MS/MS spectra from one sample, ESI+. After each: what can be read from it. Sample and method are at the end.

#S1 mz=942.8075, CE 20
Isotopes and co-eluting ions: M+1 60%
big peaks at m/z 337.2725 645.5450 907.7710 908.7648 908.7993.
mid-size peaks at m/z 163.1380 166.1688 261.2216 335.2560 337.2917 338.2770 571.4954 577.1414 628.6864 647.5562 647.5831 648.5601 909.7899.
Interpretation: Tentative composition C59H108NO7+. Elutes at 7.2 min.

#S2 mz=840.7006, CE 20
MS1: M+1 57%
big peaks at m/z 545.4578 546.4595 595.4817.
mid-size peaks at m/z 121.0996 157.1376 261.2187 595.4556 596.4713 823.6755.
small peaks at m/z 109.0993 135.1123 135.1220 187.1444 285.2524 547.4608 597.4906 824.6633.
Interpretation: Ion formula C53H94NO6+; adduct and structure open. This scan alone may not settle the call. Elutes at 7.3 min.

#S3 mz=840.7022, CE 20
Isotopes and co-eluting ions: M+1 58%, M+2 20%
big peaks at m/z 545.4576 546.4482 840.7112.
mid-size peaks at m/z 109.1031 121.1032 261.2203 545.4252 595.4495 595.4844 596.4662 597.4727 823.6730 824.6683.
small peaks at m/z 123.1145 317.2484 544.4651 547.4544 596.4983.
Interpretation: Ion formula C53H94NO6+; adduct and structure open. This scan alone may not settle the call. Elutes at 7.3 min.

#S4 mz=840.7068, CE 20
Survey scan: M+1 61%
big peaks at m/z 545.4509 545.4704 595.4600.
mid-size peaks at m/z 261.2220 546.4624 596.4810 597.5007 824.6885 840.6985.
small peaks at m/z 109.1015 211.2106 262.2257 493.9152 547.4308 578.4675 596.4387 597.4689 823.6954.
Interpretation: Ion formula C53H94NO6+; adduct and structure open. This scan alone may not settle the call. Elutes at 7.3 min.

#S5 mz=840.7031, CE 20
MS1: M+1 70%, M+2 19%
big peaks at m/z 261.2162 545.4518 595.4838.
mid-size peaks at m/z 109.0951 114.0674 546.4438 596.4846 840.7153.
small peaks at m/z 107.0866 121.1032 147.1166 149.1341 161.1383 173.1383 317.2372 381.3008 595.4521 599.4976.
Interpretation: Ion formula C53H94NO6+; adduct and structure open. This scan alone may not settle the call. Elutes at 7.3 min.

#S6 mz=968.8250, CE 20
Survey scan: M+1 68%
big peaks at m/z 335.2594 [C21H35O3+] 673.5760 [C43H77O5+] 933.7764 933.8051 934.7980 [C61H106O6+•].
mid-size peaks at m/z 149.1332 [C11H17+] 261.2229 335.2326 336.2566 599.5404 [C40H71O3+] 674.5765 688.6837 935.7845.
small peaks at m/z 285.2384 600.5236 933.8462 934.7493 952.8071.
Interpretation: Tentative composition C61H110NO7+. Elutes at 7.3 min.

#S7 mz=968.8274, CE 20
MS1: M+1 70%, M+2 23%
big peaks at m/z 335.2597 [C21H35O3+] 673.5744 [C43H77O5+] 674.5851 [C43H78O5+•] 933.7927 [C61H105O6+] 934.7886 [C60H104NO6+].
mid-size peaks at m/z 336.2575 935.8045.
small peaks at m/z 133.0983 149.1362 161.1164 [C8H17O3+] 261.2136 581.5266 [C40H69O2+] 599.5642 600.5480 655.5552 675.5889 931.2629 935.7704.
Interpretation: Tentative composition C61H110NO7+. Confidence 0.59. Elutes at 7.3 min.

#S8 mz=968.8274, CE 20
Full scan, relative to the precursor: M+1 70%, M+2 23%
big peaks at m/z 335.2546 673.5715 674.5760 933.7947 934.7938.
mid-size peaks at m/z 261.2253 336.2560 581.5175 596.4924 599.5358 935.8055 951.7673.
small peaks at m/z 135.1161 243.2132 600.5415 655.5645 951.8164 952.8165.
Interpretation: Neutral losses: H2O + NH3 to 933.7947. Fragments with one fitting formula: 135.1161 C10H15+. Elutes at 7.3 min.

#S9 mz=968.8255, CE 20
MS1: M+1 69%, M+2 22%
big peaks at m/z 335.2565 [C21H35O3+] 673.5699 933.7874 [C61H105O6+] 934.7897 [C60H104NO6+].
mid-size peaks at m/z 599.5457 674.5795 934.8248 935.7904.
small peaks at m/z 121.1004 [C9H13+] 261.2232 336.2435 336.2595 530.5413 581.5499 [C37H73O4+] 599.5182 600.5408 675.5821 951.7993 [C61H107O7+].
Interpretation: Tentative composition C61H110NO7+. Confidence 0.59. Elutes at 7.3 min.

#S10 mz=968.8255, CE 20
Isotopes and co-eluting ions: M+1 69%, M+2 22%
big peaks at m/z 335.2567 [C21H35O3+] 673.5762 [C43H77O5+] 674.5740 [C42H76NO5+] 933.7880 [C61H105O6+] 934.7894 [C60H104NO6+].
mid-size peaks at m/z 336.2611 581.5216 599.5363 935.7910.
small peaks at m/z 135.1152 261.2169 261.2304 595.4687 [C39H63O4+] 600.5496 655.5690 [C43H75O4+] 675.5937 [C43H79O5+] 951.8020 [C61H107O7+] 952.7932 [C60H106NO7+].
Interpretation: Tentative composition C61H110NO7+. Confidence 0.59. Elutes at 7.4 min.

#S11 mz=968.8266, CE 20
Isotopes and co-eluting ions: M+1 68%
big peaks at m/z 335.2558 673.5733 [C43H77O5+] 933.7903 [C61H105O6+] 934.7968 [C61H106O6+•].
mid-size peaks at m/z 336.2617 599.5405 [C40H71O3+] 600.5437 674.5741 935.7912 [C60H105NO6+•].
small peaks at m/z 135.1183 261.2093 261.2214 [C18H29O+] 581.5230 599.5210 674.5497 934.6654 951.8058 [C61H107O7+] 952.7856.
Interpretation: Tentative composition C61H110NO7+. Confidence 0.59. Elutes at 7.4 min.

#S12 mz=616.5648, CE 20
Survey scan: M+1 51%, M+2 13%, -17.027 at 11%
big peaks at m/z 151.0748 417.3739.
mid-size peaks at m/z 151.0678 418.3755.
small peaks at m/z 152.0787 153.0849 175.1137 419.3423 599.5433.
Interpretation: Formula candidates: C40H74NO3+ (40% of fragment height). Under C40H74NO3+: assigned ions: 599.5433 C40H71O3+, 417.3739 C28H49O2+, 151.0748 C9H11O2+. Elutes at 7.4 min.

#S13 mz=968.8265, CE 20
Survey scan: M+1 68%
big peaks at m/z 335.2557 673.5742 [C43H77O5+] 674.5793 933.7853 [C61H105O6+] 934.7882 [C60H104NO6+].
mid-size peaks at m/z 336.2563 599.5410 [C40H71O3+] 674.5546 935.7732 935.8076.
small peaks at m/z 189.1542 261.2189 394.1798 581.5306 [C40H69O2+] 675.5809 896.0672 951.8126 952.8028.
Interpretation: Tentative composition C61H110NO7+. Confidence 0.59. Elutes at 7.4 min.

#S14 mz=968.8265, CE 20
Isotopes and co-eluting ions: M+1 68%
big peaks at m/z 335.2564 [C21H35O3+] 673.5760 [C43H77O5+] 674.5726 [C42H76NO5+] 933.7847 934.7938 [C61H106O6+•].
mid-size peaks at m/z 261.2209 [C18H29O+] 336.2576 599.5346 935.7955.
small peaks at m/z 121.1016 [C9H13+] 147.1175 [C11H15+] 149.1328 [C11H17+] 159.1072 581.5135 [C36H69O5+] 581.5385 600.5432 655.5607 951.7983 [C61H107O7+].
Interpretation: Tentative composition C61H110NO7+. Confidence 0.59. Elutes at 7.4 min.

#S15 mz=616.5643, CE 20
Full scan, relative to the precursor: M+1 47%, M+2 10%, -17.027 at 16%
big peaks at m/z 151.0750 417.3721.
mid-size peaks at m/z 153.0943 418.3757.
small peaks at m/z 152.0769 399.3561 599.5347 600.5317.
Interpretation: Formula candidates: C40H74NO3+ (49% of fragment height). Under C40H74NO3+: assigned ions: 600.5317 C39H70NO3+, 417.3721 C28H49O2+, 151.0750 C9H11O2+. Elutes at 7.4 min.

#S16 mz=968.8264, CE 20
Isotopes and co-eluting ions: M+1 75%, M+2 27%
big peaks at m/z 335.2574 [C21H35O3+] 673.5741 [C43H77O5+] 933.7830 934.7965 [C61H106O6+•].
mid-size peaks at m/z 261.2192 336.2583 599.5361 674.5714 [C42H76NO5+] 935.7875.
small peaks at m/z 107.0816 243.2099 [C18H27+] 329.3348 337.2660 581.5234 600.5440 674.6039 675.5709 951.7956.
Interpretation: Tentative composition C61H110NO7+. Confidence 0.59. Elutes at 7.4 min.

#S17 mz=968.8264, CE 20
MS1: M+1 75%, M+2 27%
big peaks at m/z 335.2556 673.5724 674.5741 [C42H76NO5+] 933.7860 [C61H105O6+] 934.7958 [C61H106O6+•].
mid-size peaks at m/z 599.5461 935.8266.
small peaks at m/z 149.1287 173.1285 261.2240 581.5271 [C40H69O2+] 582.5349 595.4550 [C35H63O7+] 599.5204 675.5998 933.6632 935.7828 952.8123.
Interpretation: Tentative composition C61H110NO7+. Confidence 0.59. Elutes at 7.4 min.

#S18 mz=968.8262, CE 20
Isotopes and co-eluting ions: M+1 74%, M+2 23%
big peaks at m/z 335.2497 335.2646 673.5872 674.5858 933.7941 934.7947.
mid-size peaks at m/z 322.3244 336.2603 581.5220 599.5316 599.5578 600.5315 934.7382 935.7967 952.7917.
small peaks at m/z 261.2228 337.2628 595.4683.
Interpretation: Neutral losses: H2O + NH3 to 933.7941. Elutes at 7.4 min.

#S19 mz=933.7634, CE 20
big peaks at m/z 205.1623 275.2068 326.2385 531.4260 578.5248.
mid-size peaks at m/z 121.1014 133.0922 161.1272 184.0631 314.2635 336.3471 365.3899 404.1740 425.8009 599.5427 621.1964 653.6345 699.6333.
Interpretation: Ion formula C59H101N2O6+; adduct and structure open. Another ion of the same compound would help confirm this. Elutes at 7.4 min.

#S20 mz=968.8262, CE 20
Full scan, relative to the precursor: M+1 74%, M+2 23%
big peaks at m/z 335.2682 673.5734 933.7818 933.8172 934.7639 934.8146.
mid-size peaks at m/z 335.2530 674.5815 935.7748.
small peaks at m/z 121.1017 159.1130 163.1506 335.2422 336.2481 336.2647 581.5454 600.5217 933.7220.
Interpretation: Fragments with one fitting formula: 159.1130 C7H15N2O2+, 121.1017 C9H13+. Elutes at 7.4 min.

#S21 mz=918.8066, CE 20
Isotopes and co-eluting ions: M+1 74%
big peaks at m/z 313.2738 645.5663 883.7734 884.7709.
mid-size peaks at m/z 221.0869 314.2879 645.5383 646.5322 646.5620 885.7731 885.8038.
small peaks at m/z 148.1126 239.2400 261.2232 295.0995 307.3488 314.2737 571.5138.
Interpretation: Neutral losses: H2O + NH3 to 883.7734. Fragments with one fitting formula: 148.1126 C10H14N+. Elutes at 7.4 min.

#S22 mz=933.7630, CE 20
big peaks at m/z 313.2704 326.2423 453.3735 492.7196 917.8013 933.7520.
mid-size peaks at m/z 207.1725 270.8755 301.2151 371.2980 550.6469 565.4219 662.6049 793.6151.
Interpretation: Ion formula C59H101N2O6+; adduct and structure open. Another ion of the same compound would help confirm this. Elutes at 7.4 min.

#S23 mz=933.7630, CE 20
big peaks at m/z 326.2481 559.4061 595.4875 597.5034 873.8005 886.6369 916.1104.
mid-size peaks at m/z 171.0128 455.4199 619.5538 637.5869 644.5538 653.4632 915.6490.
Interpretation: Tentative composition C59H101N2O6+. Another ion of the same compound would help confirm this. Elutes at 7.5 min.

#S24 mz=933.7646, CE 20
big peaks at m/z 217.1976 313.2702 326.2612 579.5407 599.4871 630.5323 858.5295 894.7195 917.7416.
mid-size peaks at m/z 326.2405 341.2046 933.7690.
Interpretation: Tentative composition C59H101N2O6+. Another ion of the same compound would help confirm this. Elutes at 7.5 min.

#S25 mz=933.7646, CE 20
big peaks at m/z 299.1137 [C17H17NO4+•] 599.5182 829.7230 [C55H93N2O3+].
mid-size peaks at m/z 145.0864 [C7H13O3+] 163.0144 213.1638 [C16H21+] 285.2134 326.2115 [C21H28NO2+] 326.2442 326.2592 [C23H34O+•] 563.5052 [C36H67O4+] 565.4068 616.5724 670.4456 717.6779 [C47H89O4+] 875.6935 884.8105 933.7756 [C59H101N2O6+ precursor].
Interpretation: Tentative composition C59H101N2O6+. Another ion of the same compound would help confirm this. Confidence 0.77. Elutes at 7.5 min.

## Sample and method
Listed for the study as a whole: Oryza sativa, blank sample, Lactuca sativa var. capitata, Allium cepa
MS platform: Waters Xevo G2 Q-Tof
Sample: organism: Zingiber mioga; tissue: spike inflorescence
Dataset: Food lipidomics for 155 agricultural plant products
